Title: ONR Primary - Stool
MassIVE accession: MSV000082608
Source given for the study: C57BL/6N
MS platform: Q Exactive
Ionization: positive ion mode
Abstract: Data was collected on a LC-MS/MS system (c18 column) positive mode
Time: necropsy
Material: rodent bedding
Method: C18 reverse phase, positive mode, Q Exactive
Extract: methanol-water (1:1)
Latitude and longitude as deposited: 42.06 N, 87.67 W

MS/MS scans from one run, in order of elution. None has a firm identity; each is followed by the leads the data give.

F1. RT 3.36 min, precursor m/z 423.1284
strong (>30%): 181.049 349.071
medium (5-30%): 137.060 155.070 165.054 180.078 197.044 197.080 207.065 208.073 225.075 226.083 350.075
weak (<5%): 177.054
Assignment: Tentative composition C20H23O10+. This ion alone may not settle the call.
Assigned peaks: 137.060: C8H9O2+; 155.070: C8H11O3+; 165.054: C9H9O3+; 180.078: C10H12O3+•; 181.049: C9H9O4+; 197.044: C9H9O5+; 197.080: C10H13O4+; 207.065: C11H11O4+; 208.073: C11H12O4+•; 225.075: C11H13O5+; 226.083: C11H14O5+•

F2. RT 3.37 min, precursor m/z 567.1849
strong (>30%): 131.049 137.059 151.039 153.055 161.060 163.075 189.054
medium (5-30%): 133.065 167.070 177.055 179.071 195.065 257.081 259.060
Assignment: Tentative formulas, best first: C30H31O11+ 0.80. Top candidate: [M+H]+ of C30H30O11. If C30H31O11+: assigned ions: 259.060 C14H11O5+, 257.081 C15H13O4+, 195.065 C10H11O4+, 189.054 C11H9O3+, 179.071 C10H11O3+, 177.055 C10H9O3+, 167.070 C9H11O3+, 163.075 C10H11O2+, 161.060 C10H9O2+, 153.055 C8H9O3+, 151.039 C8H7O3+, 137.059 C8H9O2+, 133.065 C9H9O+, 131.049 C9H7O+.

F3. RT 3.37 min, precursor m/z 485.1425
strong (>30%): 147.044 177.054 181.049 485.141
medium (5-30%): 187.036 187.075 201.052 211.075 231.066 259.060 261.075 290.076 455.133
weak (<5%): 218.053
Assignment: C23H26NaO10+; most likely C23H26O10 as [M+Na]+. No structure assigned.
Assigned peaks: 147.044: C9H7O2+; 177.054: C10H9O3+; 181.049: C9H9O4+; 187.036: C9H8NaO3+; 187.075: C12H11O2+; 201.052: C10H10NaO3+; 211.075: C14H11O2+; 259.060: C14H11O5+; 261.075: C14H13O5+; 290.076: C13H15NaO6+•; 455.133: C22H24NaO9+; 485.141: C23H26NaO10+ (precursor)
